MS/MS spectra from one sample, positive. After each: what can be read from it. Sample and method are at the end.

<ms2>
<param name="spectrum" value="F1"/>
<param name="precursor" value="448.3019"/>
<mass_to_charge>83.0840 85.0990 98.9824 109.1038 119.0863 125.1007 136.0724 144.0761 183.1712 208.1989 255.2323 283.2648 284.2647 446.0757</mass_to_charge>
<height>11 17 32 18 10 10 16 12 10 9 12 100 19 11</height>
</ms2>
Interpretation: Low-mass fragments fit 144.0761 C5H10N3O2+, 119.0863 C9H11+. No confident formula. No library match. RT 7.4 min.

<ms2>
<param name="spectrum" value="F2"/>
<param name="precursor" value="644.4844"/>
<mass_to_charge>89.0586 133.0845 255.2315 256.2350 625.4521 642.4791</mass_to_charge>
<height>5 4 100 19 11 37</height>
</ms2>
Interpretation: Ion formula probably C34H71KNO7+. This ion alone may not settle the call. Confidence 0.72. RT 6.9 min.
Peaks:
- 255.2315 C16H31O2+

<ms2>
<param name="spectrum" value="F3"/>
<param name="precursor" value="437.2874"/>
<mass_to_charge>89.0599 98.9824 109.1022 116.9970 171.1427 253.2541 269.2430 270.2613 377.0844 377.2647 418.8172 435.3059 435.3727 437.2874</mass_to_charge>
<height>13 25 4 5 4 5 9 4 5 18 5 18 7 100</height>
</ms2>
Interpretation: Ion formula probably C23H42NaO6+. This scan alone may not settle the call. RT 7.3 min.

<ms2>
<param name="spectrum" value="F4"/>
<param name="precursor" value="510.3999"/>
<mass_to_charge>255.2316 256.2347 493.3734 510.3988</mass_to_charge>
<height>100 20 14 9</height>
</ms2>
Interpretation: [M+NH4]+ of C26H52O8; a weak lead is CCCCCCCCCCCCCC(=O)OCCOCCOCCOCCOCCOCCO or something close to it. Class: Fatty Acyls. Confidence 0.60. RT 6.9 min.
Chance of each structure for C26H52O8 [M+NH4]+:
- CCCCCCCCCCCCCC(=O)OCCOCCOCCOCCOCCOCCO: 0.60
- not listed: 0.40
Peaks:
- 510.3988 C26H56NO8+ (precursor)
- 493.3734 C26H53O8+ (NH3 lost)
- 255.2316 C16H31O2+

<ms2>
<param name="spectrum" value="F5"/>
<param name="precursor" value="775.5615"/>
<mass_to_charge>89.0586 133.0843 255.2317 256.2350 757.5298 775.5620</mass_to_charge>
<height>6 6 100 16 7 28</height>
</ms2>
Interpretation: Ion formula probably C39H81O14+. The selected precursor is its M+2 isotope peak. Confidence 0.66. RT 6.8 min.

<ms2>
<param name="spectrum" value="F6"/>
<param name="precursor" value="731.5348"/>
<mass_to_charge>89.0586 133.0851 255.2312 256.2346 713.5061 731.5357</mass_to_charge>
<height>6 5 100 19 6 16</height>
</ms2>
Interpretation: Ion formula probably C37H77O13+. The selected precursor is its M+2 isotope peak. Confidence 0.73. RT 6.8 min.

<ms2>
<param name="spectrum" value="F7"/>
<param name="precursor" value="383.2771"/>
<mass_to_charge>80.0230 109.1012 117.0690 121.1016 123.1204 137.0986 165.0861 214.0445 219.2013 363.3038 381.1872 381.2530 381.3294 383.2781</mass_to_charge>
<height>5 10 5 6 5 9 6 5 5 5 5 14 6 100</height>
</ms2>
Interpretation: Ion formula probably C22H39O5+. This scan alone may not settle the call. RT 7.0 min.

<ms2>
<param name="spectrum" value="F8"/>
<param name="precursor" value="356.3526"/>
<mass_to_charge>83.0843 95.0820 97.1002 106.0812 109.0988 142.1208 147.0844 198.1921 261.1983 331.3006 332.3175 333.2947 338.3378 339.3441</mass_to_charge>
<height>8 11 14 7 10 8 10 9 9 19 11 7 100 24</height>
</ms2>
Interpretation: The ion is C22H46NO2+. RT 7.1 min.

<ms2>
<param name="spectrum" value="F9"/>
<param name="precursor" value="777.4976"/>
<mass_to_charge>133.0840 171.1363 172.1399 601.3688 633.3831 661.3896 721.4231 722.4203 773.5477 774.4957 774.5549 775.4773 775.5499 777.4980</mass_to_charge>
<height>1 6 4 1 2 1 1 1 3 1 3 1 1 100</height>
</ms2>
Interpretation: Ion formula probably C38H74NaO14+. RT 7.0 min.

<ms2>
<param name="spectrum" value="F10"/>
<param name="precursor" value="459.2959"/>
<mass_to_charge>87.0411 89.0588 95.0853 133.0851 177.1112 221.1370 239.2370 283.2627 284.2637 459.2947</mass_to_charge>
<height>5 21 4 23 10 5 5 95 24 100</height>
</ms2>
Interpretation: Ion formula probably C24H43O8+. This scan alone may not settle the call. Confidence 0.79. RT 7.4 min.
Peaks:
- 459.2947 C24H43O8+ (precursor)
- 283.2627 C18H35O2+
- 239.2370 C16H31O+
- 221.1370 C10H21O5+
- 133.0851 C6H13O3+
- 95.0853 C7H11+
- 89.0588 C4H9O2+

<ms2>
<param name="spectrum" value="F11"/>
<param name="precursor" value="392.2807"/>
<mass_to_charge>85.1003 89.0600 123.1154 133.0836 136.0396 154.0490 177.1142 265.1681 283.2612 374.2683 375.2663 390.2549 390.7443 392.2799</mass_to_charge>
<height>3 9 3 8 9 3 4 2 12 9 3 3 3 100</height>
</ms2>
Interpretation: Ion formula probably C23H38NO4+. Confidence 0.58. RT 7.4 min.
Peaks:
- 392.2799 C23H38NO4+ (precursor)
- 374.2683 C23H36NO3+ (H2O lost)
- 283.2612 C18H35O2+
- 265.1681 C15H23NO3+•
- 154.0490 C7H8NO3+
- 136.0396 C7H6NO2+
- 85.1003 C6H13+

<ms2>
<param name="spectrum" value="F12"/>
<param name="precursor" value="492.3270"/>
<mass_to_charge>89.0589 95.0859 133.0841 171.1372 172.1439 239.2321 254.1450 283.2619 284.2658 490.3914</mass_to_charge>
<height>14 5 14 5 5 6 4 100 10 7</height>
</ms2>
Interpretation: Low-mass fragments fit 95.0859 C7H11+, 89.0589 C4H9O2+. No confident formula. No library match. RT 7.3 min.

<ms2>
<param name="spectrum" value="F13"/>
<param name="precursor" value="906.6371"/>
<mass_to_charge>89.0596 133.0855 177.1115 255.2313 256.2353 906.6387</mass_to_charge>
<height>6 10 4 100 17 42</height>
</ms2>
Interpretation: Likely CCCCCCCCCCCCCC(=O)OCCOCCOCCOCCOCCOCCOCCOCCOCCOCCOCCOCCOCCOCCOCCO or a close isomer (C44H88O17, [M+NH4]+). Confidence 0.78. RT 6.8 min.
Chance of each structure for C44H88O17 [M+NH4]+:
- CCCCCCCCCCCCCC(=O)OCCOCCOCCOCCOCCOCCOCCOCCOCCOCCOCCOCCOCCOCCOCCO: 0.78
- not listed: 0.22
Peaks:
- 906.6387 C44H92NO17+ (precursor)
- 255.2313 C16H31O2+
- 133.0855 C6H13O3+
- 89.0596 C4H9O2+

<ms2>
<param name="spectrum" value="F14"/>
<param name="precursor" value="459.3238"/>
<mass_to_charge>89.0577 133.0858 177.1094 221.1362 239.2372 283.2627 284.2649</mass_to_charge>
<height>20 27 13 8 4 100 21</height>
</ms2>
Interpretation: Ion formula probably C27H43N2O4+. This scan alone may not settle the call. Confidence 0.53. RT 7.3 min.
Peaks:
- 283.2627 C18H35O2+
- 239.2372 C16H31O+

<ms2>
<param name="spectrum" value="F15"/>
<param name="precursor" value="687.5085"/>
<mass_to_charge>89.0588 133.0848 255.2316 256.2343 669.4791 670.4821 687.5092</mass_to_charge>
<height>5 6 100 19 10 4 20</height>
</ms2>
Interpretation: Ion formula probably C35H73O12+. The selected precursor is its M+2 isotope peak. Confidence 0.71. RT 6.9 min.

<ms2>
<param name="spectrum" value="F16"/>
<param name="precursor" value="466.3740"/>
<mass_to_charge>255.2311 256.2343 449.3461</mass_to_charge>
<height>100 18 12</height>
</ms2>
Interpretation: [M+NH4]+ of C24H48O7; a weak lead is CCCCCCCCCCCCCC(=O)OCCOCCOCCOCCOCCO or something close to it. Class: Fatty Acyls. Confidence 0.67. RT 7.0 min.
Chance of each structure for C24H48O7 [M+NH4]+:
- CCCCCCCCCCCCCC(=O)OCCOCCOCCOCCOCCO: 0.67
- not listed: 0.33
Peaks:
- 449.3461 C24H49O7+ (NH3 lost)
- 255.2311 C16H31O2+

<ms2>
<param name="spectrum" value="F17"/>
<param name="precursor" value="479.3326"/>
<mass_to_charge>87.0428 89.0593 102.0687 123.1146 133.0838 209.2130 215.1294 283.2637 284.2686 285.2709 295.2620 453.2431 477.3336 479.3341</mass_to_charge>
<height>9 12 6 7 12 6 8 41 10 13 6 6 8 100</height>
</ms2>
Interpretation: Low-mass fragments fit 89.0593 C4H9O2+, 87.0428 C4H7O2+. Commonly read as 89.0593 (polyethylene glycol unit), though other structures fit. No confident formula. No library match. RT 7.3 min.

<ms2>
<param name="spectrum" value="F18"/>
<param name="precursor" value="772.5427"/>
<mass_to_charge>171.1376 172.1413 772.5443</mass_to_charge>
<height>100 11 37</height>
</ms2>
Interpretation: [M+NH4]+ of C38H74O14; a weak lead is CCCCCCCC(=O)OCCOCCOCCOCCOCCOCCOCCOCCOCCOCCOCCOC(=O)CCCCCCC or something close to it. This scan alone may not settle the call. Confidence 0.52. RT 7.0 min.
Chance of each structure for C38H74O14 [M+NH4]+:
- CCCCCCCC(=O)OCCOCCOCCOCCOCCOCCOCCOCCOCCOCCOCCOC(=O)CCCCCCC: 0.23
- CCCCCCCCCC(=O)OCCOCCOCCOCCOCCOCCOCCOCCOCCOCCOCCOC(=O)CCCCC: 0.19
- CCCCCCCC(=O)OCCOCCOCCOCCOCCOCCOCCOCCOCCOCCOCCOC(=O)C(CC)CCCC: 0.11
- CCCCC(CC)C(=O)OCCOCCOCCOCCOCCOCCOCCOCCOCCOCCOCCOC(=O)C(CC)CCCC: 0.04
- not listed: 0.43
Peaks:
- 772.5443 C38H78NO14+ (precursor)
- 171.1376 C10H19O2+

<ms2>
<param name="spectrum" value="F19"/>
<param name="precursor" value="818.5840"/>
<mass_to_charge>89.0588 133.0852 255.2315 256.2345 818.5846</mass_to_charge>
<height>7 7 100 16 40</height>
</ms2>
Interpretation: Likely CCCCCCCCCCCCCC(=O)OCCOCCOCCOCCOCCOCCOCCOCCOCCOCCOCCOCCOCCO or a close isomer (C40H80O15, [M+NH4]+). Confidence 0.78. RT 6.8 min.
Chance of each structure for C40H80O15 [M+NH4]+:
- CCCCCCCCCCCCCC(=O)OCCOCCOCCOCCOCCOCCOCCOCCOCCOCCOCCOCCOCCO: 0.78
- not listed: 0.22
Peaks:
- 818.5846 C40H84NO15+ (precursor)
- 255.2315 C16H31O2+
- 133.0852 C6H13O3+
- 89.0588 C4H9O2+

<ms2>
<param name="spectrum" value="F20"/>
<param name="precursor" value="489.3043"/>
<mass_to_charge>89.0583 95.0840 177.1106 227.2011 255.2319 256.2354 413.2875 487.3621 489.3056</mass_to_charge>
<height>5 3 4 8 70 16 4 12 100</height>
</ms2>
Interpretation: Ion formula probably C25H45O9+. This spectrum alone may not be enough to confirm it. Confidence 0.65. RT 6.8 min.
Peaks:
- 489.3056 C25H45O9+ (precursor)
- 413.2875 C23H41O6+ (C2H4O3 lost)
- 255.2319 C16H31O2+
- 227.2011 C14H27O2+

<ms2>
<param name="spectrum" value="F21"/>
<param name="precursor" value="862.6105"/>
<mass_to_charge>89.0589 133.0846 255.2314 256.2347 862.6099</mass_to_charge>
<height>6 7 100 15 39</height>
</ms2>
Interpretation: Likely CCCCCCCCCCCCCC(=O)OCCOCCOCCOCCOCCOCCOCCOCCOCCOCCOCCOCCOCCOCCO or a close isomer (C42H84O16, [M+NH4]+). Confidence 0.78. RT 6.8 min.
Chance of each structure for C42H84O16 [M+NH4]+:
- CCCCCCCCCCCCCC(=O)OCCOCCOCCOCCOCCOCCOCCOCCOCCOCCOCCOCCOCCOCCO: 0.78
- not listed: 0.22
Peaks:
- 862.6099 C42H88NO16+ (precursor)
- 255.2314 C16H31O2+
- 133.0846 C6H13O3+
- 89.0589 C4H9O2+

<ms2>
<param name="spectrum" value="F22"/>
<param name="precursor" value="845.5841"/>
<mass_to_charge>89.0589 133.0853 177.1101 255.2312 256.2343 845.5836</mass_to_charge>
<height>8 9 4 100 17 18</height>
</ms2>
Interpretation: [M+H]+ of C42H84O16; a weak lead is CCCCCCCCCCCCCC(=O)OCCOCCOCCOCCOCCOCCOCCOCCOCCOCCOCCOCCOCCOCCO or something close to it. Confidence 0.62. RT 6.8 min.
Chance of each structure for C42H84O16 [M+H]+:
- CCCCCCCCCCCCCC(=O)OCCOCCOCCOCCOCCOCCOCCOCCOCCOCCOCCOCCOCCOCCO: 0.62
- not listed: 0.38
Peaks:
- 845.5836 C42H85O16+ (precursor)
- 255.2312 C16H31O2+
- 133.0853 C6H13O3+
- 89.0589 C4H9O2+

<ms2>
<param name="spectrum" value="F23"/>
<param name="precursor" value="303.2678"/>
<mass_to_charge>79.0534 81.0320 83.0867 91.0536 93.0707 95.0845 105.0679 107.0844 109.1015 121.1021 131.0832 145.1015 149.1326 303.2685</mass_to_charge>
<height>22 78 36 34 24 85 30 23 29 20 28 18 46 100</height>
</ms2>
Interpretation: Ion formula probably C21H35O+. RT 7.3 min.

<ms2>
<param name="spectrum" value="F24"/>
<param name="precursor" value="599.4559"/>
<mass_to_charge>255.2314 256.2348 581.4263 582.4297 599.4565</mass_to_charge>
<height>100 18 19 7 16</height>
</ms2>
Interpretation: Ion formula probably C31H65O10+. The selected precursor is its M+2 isotope peak. Confidence 0.74. RT 6.9 min.

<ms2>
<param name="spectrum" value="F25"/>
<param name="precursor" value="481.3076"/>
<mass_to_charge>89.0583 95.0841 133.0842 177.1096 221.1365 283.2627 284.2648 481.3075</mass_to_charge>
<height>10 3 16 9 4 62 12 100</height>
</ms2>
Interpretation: Ion formula probably C29H46KO3+. This ion alone may not settle the call. Confidence 0.55. RT 7.3 min.
Peaks:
- 481.3075 C29H46KO3+ (precursor)
- 283.2627 C18H35O2+

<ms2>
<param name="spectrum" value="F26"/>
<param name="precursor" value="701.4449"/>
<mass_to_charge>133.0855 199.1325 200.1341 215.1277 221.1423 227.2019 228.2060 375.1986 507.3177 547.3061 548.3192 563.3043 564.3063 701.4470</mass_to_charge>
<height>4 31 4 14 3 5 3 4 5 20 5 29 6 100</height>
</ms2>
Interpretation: Likely formula C35H66O12 ([M+Na]+, ion C35H66NaO12+). This ion alone may not settle the call. Confidence 0.73. RT 7.0 min.
Peaks:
- 701.4470 C35H66NaO12+ (precursor)
- 548.3192 C27H48O11+•
- 547.3061 C25H48NaO11+
- 507.3177 C25H47O10+
- 215.1277 C11H19O4+
- 199.1325 C11H19O3+
- 133.0855 C6H13O3+

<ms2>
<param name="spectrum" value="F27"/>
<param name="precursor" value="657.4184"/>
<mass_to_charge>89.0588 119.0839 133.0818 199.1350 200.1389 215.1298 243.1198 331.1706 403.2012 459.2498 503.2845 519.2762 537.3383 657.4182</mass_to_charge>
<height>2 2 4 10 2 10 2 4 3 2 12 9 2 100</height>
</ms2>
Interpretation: Low-mass fragments fit 89.0588 C4H9O2+. Commonly read as 89.0588 (polyethylene glycol unit), though other structures fit. No confident formula. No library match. RT 7.0 min.

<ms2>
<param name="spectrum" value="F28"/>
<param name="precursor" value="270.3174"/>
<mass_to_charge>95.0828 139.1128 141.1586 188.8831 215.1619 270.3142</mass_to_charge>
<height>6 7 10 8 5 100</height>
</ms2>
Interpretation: Ion formula probably C18H40N+. This scan alone may not settle the call. RT 7.1 min.

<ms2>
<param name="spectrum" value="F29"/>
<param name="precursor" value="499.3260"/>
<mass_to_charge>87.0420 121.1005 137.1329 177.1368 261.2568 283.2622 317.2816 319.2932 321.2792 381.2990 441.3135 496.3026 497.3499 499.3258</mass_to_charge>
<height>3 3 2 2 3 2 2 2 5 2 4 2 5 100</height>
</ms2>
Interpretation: Low-mass fragments fit 137.1329 C10H17+, 121.1005 C9H13+. No confident formula. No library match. RT 7.4 min.

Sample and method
Organism or sample type: Homo sapiens
Acquired on: maXis
Study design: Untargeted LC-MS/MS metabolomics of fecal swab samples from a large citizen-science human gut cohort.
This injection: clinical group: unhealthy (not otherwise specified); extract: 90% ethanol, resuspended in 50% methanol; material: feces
Title: AmericanGut3K dataset
